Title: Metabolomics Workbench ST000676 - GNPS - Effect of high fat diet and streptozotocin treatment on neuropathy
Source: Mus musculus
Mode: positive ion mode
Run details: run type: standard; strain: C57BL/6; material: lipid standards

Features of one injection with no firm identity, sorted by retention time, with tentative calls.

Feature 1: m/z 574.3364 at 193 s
149.0228 | 44 <C8H5O3+> / 205.0854 | 33 <C12H13O3+> / 279.1593 | 100 <C16H23O4+> / 296.1908 | 8
Which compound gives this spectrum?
Likely Dibutyl phthalate, CCCCOC(=O)c1ccccc1C(=O)OCCCC or a close isomer (C16H22O4, [2M+NH4]+). Likely class: Benzene and substituted derivatives. Another ion of the same compound would help confirm this.

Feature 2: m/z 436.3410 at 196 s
149.0225 | 34 <C8H5O3+> / 217.0560 | 6 / 261.0453 | 6 / 261.1365 | 5 / 377.1273 | 33 / 391.2856 | 45 <C24H39O4+ (C2H7N lost)> / 391.3109 | 6 / 419.3133 | 10 <C26H43O4+ (NH3 lost)> / 419.3790 | 12 / 436.3440 | 100 <C26H46NO4+ precursor>
Best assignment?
Likely formula C26H42O4 ([M+NH4]+, ion C26H46NO4+). Likely class: Benzene and substituted derivatives. This scan alone may not settle the call.

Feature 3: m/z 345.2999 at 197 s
71.0862 | 4 <C5H11+> / 109.1026 | 4 / 123.1148 | 5 / 253.2509 | 24 <C17H33O+ (C3H8O3 lost)> / 262.9808 | 8 / 285.1658 | 17 / 327.2901 | 100 <C20H39O3+ (H2O lost)> / 328.0078 | 4 / 328.0819 | 46 / 345.3003 | 47 <C20H41O4+ precursor>
Which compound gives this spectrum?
A weak lead: MG 17:0, C20H40O4, [M+H]+.

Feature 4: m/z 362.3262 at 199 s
57.0720 | 2 / 71.0869 | 2 / 95.0863 | 2 / 109.1021 | 2 / 253.2521 | 22 <C17H33O+ (C3H11NO3 lost)> / 271.2634 | 5 <C17H35O2+ (C3H9NO2 lost)> / 295.2253 | 2 / 327.2885 | 100 <C20H39O3+ (H2O + NH3 lost)> / 345.3003 | 73 <C20H41O4+ (NH3 lost)> / 362.3269 | 18 <C20H44NO4+ precursor>
Identity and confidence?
Probably MG 17:0, C20H40O4, as [M+NH4]+.

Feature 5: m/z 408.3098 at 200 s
71.0855 | 3 / 113.1326 | 5 <C8H17+> / 149.0228 | 100 <C8H5O3+> / 167.0339 | 19 <C8H7O4+> / 195.1231 | 3 / 261.1473 | 5 / 279.1610 | 13 <C16H23O4+ (C8H19N lost)> / 391.2854 | 85 <C24H39O4+ (NH3 lost)> / 391.3496 | 3 / 408.3114 | 6 <C24H42NO4+ precursor>
Best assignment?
Likely formula C24H38O4 ([M+NH4]+, ion C24H42NO4+). Likely class: Benzene and substituted derivatives.
Structure candidates for C24H38O4 [M+NH4]+, most likely first: 0.30 Bis(2-ethylhexyl) terephthalate, CCCCC(CC)COC(=O)c1ccc(C(=O)OCC(CC)CCCC)cc1; 0.09 bis(2-ethylhexyl) benzene-1,3-dicarboxylate, CCCCC(CC)COC(=O)c1cccc(C(=O)OCC(CC)CCCC)c1; 0.06 dioctyl benzene-1,4-dicarboxylate, CCCCCCCCOC(=O)c1ccc(C(=O)OCCCCCCCC)cc1; 0.04 bis(6-methylheptyl) benzene-1,3-dicarboxylate, CC(C)CCCCCOC(=O)c1cccc(C(=O)OCCCCCC(C)C)c1; 0.04 dioctyl benzene-1,3-dicarboxylate, CCCCCCCCOC(=O)c1cccc(C(=O)OCCCCCCCC)c1; 0.47 something else

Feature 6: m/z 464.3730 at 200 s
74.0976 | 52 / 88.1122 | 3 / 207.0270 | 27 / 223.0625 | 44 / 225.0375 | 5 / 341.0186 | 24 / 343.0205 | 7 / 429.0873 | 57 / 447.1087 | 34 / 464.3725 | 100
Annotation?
Reads as siloxane background ion.

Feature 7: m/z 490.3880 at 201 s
83.0847 | 3 <C6H11+> / 100.1118 | 35 <C6H14N+> / 149.0174 | 4 / 313.2711 | 4 <C19H37O3+ (C11H15NO lost)> / 391.2879 | 3 / 455.3243 | 5 / 455.3711 | 7 / 473.2833 | 4 / 473.3177 | 4 / 490.3890 | 100 <C30H52NO4+ precursor>
Annotation?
Ion formula probably C30H52NO4+. This scan alone may not settle the call.

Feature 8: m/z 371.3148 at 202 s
59.0617 | 28 / 83.0528 | 5 / 101.0616 | 13 / 111.0437 | 21 <C6H7O2+> / 129.0547 | 60 <C6H9O3+> / 147.0642 | 18 <C6H11O4+> / 241.1807 | 20 <C14H25O3+ (C8H18O lost)> / 259.1877 | 23 <C14H27O4+ (C8H16 lost)> / 268.9721 | 9 / 371.3156 | 100 <C22H43O4+ precursor>
What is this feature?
Likely formula C22H42O4 ([M+H]+, ion C22H43O4+). Likely class: Fatty Acyls. This scan alone may not settle the call.
Structure candidates for C22H42O4 [M+H]+, most likely first: 0.30 Di(2-ethylhexyl) adipate, CCCCC(CC)COC(=O)CCCCC(=O)OCC(CC)CCCC; 0.21 Dioctyl adipate, CCCCCCCCOC(=O)CCCCC(=O)OCCCCCCCC; 0.49 something else

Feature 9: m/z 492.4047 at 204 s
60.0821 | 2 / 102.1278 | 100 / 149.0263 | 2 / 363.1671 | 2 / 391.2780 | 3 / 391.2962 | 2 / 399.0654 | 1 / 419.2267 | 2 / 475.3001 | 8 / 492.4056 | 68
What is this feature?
Ion formula probably C30H54NO4+.

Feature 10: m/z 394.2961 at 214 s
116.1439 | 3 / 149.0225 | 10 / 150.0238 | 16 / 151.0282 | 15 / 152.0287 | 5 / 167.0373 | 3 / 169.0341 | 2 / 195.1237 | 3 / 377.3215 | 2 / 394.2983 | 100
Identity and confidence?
Ion formula probably C23H40NO4+. Another ion of the same compound would help confirm this.

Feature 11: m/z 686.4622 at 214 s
113.1309 | 2 / 149.0226 | 26 <C8H5O3+> / 167.0339 | 7 <C8H7O4+> / 205.0865 | 8 <C12H13O3+> / 261.1484 | 3 / 279.1580 | 36 <C16H23O4+> / 391.2846 | 100 <C24H39O4+> / 408.3144 | 6 / 626.2187 | 1 / 686.4614 | 11 <C40H64NO8+ precursor>
Best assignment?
Ion formula probably C40H64NO8+. Another ion of the same compound would help confirm this.

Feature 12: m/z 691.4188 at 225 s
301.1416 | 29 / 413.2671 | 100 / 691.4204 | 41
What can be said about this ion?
Composition C40H60NaO8+; not identified further. This scan alone may not settle the call.

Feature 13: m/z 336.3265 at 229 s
109.1010 | 3 <C8H13+> / 123.1163 | 3 <C9H15+> / 137.0968 | 3 <C9H13O+ (C13H29N lost)> / 184.1676 | 3 <C11H22NO+ (C11H20 lost)> / 219.2096 | 3 <C16H27+ (C6H15NO lost)> / 301.2901 | 12 <C22H37+ (H2O + NH3 lost)> / 319.1651 | 4 / 319.2590 | 4 / 319.3003 | 39 <C22H39O+ (NH3 lost)> / 336.3268 | 100 <C22H42NO+ precursor>
Identity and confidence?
Ion formula probably C22H42NO+.

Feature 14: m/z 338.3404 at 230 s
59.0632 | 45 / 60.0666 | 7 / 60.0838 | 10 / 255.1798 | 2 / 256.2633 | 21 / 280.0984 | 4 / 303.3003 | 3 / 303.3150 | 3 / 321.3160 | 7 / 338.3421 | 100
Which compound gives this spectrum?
Ion formula probably C22H44NO+. This scan alone may not settle the call.

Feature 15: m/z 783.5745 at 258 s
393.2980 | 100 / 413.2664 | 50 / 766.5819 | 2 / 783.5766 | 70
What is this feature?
Likely formula C46H80O8 ([M+Na]+, ion C46H80NaO8+).
Structure candidates for C46H80O8 [M+Na]+, most likely first: 0.13 CC(CCC(=O)O)C1CCC2C3C(O)CC4CC(OC(=O)CCCCCCCCCCCCCCCCCCCCC(=O)O)CCC4(C)C3CC(O)C12C (in silico); 0.87 something else
